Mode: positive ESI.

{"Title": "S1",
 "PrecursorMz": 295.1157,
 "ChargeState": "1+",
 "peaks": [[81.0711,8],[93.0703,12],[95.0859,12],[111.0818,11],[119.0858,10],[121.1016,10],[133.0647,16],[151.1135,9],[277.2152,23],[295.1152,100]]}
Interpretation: Ion formula probably C13H20NaO6+. This ion alone may not settle the call. RT 266 s.

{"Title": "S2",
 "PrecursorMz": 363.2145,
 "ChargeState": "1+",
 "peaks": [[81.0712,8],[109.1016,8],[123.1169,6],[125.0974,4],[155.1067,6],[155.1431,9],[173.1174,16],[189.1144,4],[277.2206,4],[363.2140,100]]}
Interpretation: Ion formula probably C19H32NaO5+. This ion alone may not settle the call. RT 266 s.
Assigned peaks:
- 363.2140 C19H32NaO5+ (precursor)
- 173.1174 C9H17O3+
- 155.1431 C10H19O+
- 155.1067 C9H15O2+
- 123.1169 C9H15+
- 109.1016 C8H13+

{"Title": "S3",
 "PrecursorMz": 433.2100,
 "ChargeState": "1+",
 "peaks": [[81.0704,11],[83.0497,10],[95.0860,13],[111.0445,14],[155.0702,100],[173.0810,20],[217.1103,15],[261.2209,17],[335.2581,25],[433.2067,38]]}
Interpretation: By mass alone: 111.0445 C6H7O2+, 95.0860 C7H11+, 83.0497 C5H7O+, 81.0704 C6H9+. No formula scored well. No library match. RT 267 s.

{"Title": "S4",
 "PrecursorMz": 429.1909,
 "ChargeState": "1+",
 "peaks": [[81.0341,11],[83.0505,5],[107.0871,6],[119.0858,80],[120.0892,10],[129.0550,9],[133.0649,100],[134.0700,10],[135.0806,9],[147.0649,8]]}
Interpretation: Ion formula probably C24H29O7+. RT 263 s.
Assigned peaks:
- 147.0649 C6H11O4+
- 135.0806 C9H11O+
- 133.0649 C9H9O+
- 129.0550 C6H9O3+
- 119.0858 C9H11+
- 81.0341 C5H5O+

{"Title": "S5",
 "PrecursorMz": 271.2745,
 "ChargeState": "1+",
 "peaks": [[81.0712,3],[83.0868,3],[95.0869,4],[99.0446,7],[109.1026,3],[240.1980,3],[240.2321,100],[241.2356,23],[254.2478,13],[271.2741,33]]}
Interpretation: Tentatively putrescine-C12:0, CCCCCCCCCCCC(=O)NCCCCN or a related isomer (C16H34N2O, [M+H]+). This scan alone may not settle the call. RT 262 s.
Assigned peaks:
- 271.2741 C16H35N2O+ (precursor)
- 254.2478 C16H32NO+ (NH3 lost)
- 240.2321 C15H30NO+ (CH5N lost)

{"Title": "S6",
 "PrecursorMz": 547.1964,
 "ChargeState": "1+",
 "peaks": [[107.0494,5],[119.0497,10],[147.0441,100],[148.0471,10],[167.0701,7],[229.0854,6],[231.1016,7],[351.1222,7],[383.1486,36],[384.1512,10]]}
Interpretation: Likely formula C31H30O9 ([M+H]+, ion C31H31O9+). RT 266 s.
Assigned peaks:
- 383.1486 C22H23O6+
- 351.1222 C21H19O5+
- 231.1016 C14H15O3+
- 229.0854 C14H13O3+
- 167.0701 C9H11O3+
- 147.0441 C9H7O2+
- 119.0497 C8H7O+
- 107.0494 C7H7O+

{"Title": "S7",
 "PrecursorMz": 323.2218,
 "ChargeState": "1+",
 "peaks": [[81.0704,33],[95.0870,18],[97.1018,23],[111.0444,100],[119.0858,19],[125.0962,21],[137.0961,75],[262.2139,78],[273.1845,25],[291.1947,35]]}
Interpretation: A weak lead: FA 18:4;O2 methyl ester, C19H30O4, [M+H]+. RT 267 s.
Assigned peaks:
- 273.1845 C18H25O2+ (CH6O2 lost)
- 137.0961 C9H13O+
- 125.0962 C8H13O+
- 119.0858 C9H11+
- 111.0444 C6H7O2+
- 97.1018 C7H13+
- 81.0704 C6H9+

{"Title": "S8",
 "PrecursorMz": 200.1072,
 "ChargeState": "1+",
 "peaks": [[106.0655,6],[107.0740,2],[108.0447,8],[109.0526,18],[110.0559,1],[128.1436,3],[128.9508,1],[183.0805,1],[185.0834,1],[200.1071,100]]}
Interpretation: Likely formula C13H13NO ([M+H]+, ion C13H14NO+). Likely class: Benzene and substituted derivatives. RT 261 s.
Candidates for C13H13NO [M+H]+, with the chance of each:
- p-(p-Toluidino)phenol, Cc1ccc(Nc2ccc(O)cc2)cc1, p=0.16
- 4-(2-methylanilino)phenol, Cc1ccccc1Nc1ccc(O)cc1, p=0.03
- not listed, p=0.81
Assigned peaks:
- 200.1071 C13H14NO+ (precursor)
- 109.0526 C6H7NO+•
- 108.0447 C6H6NO+ (C7H8 lost)
- 106.0655 C7H8N+ (C6H6O lost)

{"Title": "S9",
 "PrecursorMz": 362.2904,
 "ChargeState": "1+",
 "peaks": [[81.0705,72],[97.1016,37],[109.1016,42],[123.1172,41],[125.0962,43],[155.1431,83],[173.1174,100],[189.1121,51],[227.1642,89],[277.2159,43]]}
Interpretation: A weak lead: FA 19:1;O3, C19H36O5, [M+NH4]+. RT 260 s.
Assigned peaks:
- 277.2159 C18H29O2+ (CH11NO3 lost)
- 189.1121 C9H17O4+
- 173.1174 C9H17O3+
- 155.1431 C10H19O+
- 125.0962 C8H13O+
- 123.1172 C9H15+
- 109.1016 C8H13+
- 97.1016 C7H13+
- 81.0705 C6H9+

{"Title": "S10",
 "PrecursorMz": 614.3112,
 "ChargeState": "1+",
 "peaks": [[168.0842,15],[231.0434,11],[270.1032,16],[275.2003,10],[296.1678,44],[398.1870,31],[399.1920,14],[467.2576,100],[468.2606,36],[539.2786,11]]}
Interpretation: Precursor loses C2H5NO2 to 539.2786. No formula scored well. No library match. RT 261 s.

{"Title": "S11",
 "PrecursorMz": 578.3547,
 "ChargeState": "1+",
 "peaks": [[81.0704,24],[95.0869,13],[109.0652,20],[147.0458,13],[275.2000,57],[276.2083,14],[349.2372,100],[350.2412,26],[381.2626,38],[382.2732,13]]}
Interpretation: Likely formula C28H48O11 ([M+NH4]+, ion C28H52NO11+). RT 265 s.

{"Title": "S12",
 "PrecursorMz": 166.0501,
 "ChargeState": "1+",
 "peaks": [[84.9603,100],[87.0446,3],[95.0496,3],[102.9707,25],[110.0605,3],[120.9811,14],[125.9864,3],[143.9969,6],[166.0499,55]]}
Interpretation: Probably not a sample metabolite as such: calcium adduct ion, CaC2H12N3O3+. RT 264 s.

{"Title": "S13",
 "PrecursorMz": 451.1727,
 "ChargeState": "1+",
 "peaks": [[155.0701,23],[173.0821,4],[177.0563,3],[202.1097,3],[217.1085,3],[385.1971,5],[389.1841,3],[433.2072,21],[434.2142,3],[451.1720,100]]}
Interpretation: Ion formula probably C24H28NaO7+. This ion alone may not settle the call. RT 268 s.

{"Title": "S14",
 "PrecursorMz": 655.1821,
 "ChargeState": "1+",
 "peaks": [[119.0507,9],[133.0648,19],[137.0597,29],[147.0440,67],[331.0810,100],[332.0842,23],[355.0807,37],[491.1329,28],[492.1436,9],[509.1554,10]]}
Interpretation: Ion formula probably C36H31O12+. This scan alone may not settle the call. RT 268 s.
Assigned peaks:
- 491.1329 C27H23O9+
- 355.0807 C19H15O7+
- 331.0810 C17H15O7+
- 147.0440 C9H7O2+
- 137.0597 C8H9O2+
- 133.0648 C9H9O+

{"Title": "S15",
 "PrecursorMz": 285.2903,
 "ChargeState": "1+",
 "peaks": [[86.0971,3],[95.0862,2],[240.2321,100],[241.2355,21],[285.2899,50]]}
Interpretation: Likely N-[3-(Dimethylamino)propyl]dodecanamide, CCCCCCCCCCCC(=O)NCCCN(C)C or a close isomer (C17H36N2O, [M+H]+). Likely class: Fatty Acyls. RT 264 s.
Candidates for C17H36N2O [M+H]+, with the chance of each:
- N-[3-(Dimethylamino)propyl]dodecanamide, CCCCCCCCCCCC(=O)NCCCN(C)C, p=0.90
- not listed, p=0.10
Assigned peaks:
- 285.2899 C17H37N2O+ (precursor)
- 240.2321 C15H30NO+ (C2H7N lost)

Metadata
Organism: Zea mays
Acquired on: Q-Exactive
Study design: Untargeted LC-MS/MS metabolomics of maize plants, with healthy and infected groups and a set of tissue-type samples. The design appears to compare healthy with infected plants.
Method: Q-Exactive LC-MS/MS
Health: infected
Data set: 3D-Maize I
